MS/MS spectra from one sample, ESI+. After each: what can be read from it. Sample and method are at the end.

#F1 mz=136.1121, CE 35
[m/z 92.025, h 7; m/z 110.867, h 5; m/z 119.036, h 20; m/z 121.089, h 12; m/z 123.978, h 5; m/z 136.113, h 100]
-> Composition C9H14N+; not identified further. The spectrum may be mixed. It comes off at 265 s.

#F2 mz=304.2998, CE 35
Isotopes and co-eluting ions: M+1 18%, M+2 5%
[m/z 58.065, h 21, label C3H8N+; m/z 62.060, h 7; m/z 69.070, h 9, label C5H9+; m/z 70.036, h 4; m/z 81.070, h 17, label C6H9+; m/z 84.081, h 11, label C5H10N+; m/z 91.055, h 46, label C7H7+; m/z 95.086, h 5, label C7H11+; m/z 102.092, h 100; m/z 103.095, h 37; m/z 104.096, h 8; m/z 111.117, h 12, label C8H15+; m/z 112.896, h 7; m/z 121.123, h 4; m/z 123.118, h 23, label C9H15+; m/z 125.124, h 5; m/z 131.080, h 5; m/z 191.150, h 4; m/z 212.238, h 12, label C14H30N+; m/z 290.838, h 4; m/z 304.301, h 53, label C21H38N+ (precursor)]
-> Ion formula probably C21H38N+. It comes off at 184 s.

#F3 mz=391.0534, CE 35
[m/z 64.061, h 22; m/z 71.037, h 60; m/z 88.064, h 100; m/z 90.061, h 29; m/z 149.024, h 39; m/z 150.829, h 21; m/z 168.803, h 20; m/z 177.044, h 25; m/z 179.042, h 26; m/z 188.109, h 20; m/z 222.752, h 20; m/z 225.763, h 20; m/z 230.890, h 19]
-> Tentative formulas, best first: C16H15N4O4S2+, score 0.26. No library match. It comes off at 147 s.

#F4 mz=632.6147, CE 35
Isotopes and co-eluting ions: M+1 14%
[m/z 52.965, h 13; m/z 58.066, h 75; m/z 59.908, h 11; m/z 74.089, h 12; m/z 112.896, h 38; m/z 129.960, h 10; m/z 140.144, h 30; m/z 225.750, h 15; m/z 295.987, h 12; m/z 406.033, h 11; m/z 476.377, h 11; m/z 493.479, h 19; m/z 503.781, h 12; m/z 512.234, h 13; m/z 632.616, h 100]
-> Formula: undetermined. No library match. It comes off at 310 s.

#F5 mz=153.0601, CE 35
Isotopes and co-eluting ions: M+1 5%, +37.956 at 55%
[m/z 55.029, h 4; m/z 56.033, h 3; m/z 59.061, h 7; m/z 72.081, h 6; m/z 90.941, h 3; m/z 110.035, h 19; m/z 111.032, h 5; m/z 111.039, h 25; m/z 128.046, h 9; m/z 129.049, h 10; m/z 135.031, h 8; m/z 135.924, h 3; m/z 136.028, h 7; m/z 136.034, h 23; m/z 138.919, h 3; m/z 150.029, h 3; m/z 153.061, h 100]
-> Composition C5H6N5O+; not identified further. The selected precursor is its M+1 isotope peak. It comes off at 224 s.

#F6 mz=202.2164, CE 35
[m/z 58.066, h 3; m/z 62.061, h 34, label C2H8NO+; m/z 81.070, h 5, label C6H9+; m/z 84.081, h 15, label C5H10N+; m/z 85.065, h 15, label C5H9O+; m/z 102.092, h 100, label C5H12NO+; m/z 123.117, h 4]
-> Ion formula probably C12H28NO+. The spectrum may be mixed. It comes off at 193 s.

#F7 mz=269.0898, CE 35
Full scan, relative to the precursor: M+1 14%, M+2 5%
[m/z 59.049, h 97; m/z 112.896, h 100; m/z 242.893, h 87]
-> Composition C10H13N4O5+; not identified further. This scan alone may not settle the call. It comes off at 269 s.

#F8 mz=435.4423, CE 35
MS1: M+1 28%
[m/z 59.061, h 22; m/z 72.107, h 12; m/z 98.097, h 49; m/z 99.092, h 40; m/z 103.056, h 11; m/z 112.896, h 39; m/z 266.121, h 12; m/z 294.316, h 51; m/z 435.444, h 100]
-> Tentative formulas, best first: C27H55N4+, score 0.19. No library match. It comes off at 334 s.

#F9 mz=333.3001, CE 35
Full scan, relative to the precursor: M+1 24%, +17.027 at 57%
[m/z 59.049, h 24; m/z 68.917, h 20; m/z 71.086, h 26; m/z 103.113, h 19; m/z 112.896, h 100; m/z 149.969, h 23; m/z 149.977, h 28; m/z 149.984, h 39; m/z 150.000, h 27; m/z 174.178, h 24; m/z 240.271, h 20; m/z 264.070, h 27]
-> Composition C19H41O4+; not identified further. This scan alone may not settle the call. Some main peaks are unassigned, so the spectrum may be mixed. It comes off at 275 s.

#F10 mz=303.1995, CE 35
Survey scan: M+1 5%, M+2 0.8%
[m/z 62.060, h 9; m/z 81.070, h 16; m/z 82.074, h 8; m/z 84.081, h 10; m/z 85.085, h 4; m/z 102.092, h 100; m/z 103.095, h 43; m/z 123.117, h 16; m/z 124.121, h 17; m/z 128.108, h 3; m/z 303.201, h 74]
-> [M+H]+ of C15H27NO5; best candidate, uncertain: CC1(C)CC(OC(=O)CCC(=O)O)CC(C)(C)N1CCO. The selected precursor is its M+1 isotope peak. It comes off at 185 s.

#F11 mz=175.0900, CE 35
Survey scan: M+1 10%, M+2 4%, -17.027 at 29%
[m/z 55.055, h 5, label C4H7+; m/z 70.065, h 18, label C4H8N+; m/z 72.081, h 36, label C4H10N+; m/z 77.003, h 4; m/z 89.042, h 100, label C4H9S+; m/z 116.053, h 9, label C5H10NS+; m/z 156.202, h 5; m/z 158.064, h 48, label C7H12NOS+; m/z 167.092, h 4]
-> Ion formula probably C7H15N2OS+. It comes off at 279 s.

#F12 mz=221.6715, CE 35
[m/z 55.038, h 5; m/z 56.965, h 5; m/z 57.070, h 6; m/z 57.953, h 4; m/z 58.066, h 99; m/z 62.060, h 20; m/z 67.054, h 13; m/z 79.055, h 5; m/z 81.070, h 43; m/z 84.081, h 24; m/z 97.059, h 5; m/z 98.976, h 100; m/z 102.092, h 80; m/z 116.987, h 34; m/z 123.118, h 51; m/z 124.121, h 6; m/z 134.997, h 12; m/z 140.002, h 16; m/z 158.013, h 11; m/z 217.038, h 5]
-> Formula: undetermined. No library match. The spectrum may be mixed. It comes off at 178 s.

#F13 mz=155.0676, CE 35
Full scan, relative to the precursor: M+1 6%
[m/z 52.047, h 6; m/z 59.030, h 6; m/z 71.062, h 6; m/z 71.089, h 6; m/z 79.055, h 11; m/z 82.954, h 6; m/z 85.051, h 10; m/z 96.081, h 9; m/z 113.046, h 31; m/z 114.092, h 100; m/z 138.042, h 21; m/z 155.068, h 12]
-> Mass differences fit NH3 to 138.042. Formula: undetermined. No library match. It comes off at 234 s.

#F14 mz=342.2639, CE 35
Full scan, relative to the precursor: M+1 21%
[m/z 58.065, h 73, label C3H8N+; m/z 71.989, h 16; m/z 163.924, h 17; m/z 192.014, h 17; m/z 342.265, h 100, label C19H36NO4+ (precursor)]
-> Ion formula probably C19H36NO4+. It comes off at 190 s.
Structure candidates for C19H35NO4 [M+H]+, most likely first: CC1(C)CC(OC(=O)CCCCCCCCC(=O)O)CC(C)(C)N1, p=0.15; something else, p=0.85

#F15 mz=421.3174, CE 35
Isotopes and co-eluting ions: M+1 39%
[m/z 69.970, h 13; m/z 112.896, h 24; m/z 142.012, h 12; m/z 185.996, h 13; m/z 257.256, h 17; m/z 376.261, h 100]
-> Mass differences fit C2H7N to 376.261. Tentative formulas, best first: C23H41N4O3+, score 0.09. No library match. It comes off at 175 s.

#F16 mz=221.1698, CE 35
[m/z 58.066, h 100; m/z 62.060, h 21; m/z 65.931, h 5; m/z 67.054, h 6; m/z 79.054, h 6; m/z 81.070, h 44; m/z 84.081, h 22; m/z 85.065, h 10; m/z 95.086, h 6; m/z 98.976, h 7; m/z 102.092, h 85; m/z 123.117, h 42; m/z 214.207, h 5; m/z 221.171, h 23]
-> Likely multiply charged ion. This ion alone may not settle the call. It comes off at 170 s.

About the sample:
Organism: Vibrio cholerae
MS platform: Thermo Fusion Orbitrap
Study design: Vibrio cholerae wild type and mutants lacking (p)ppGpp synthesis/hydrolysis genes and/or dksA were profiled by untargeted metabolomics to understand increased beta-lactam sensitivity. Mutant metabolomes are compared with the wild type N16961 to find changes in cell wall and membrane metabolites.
Method: hilic pos
Strain: N16961 background
Material: bacterial cells
Run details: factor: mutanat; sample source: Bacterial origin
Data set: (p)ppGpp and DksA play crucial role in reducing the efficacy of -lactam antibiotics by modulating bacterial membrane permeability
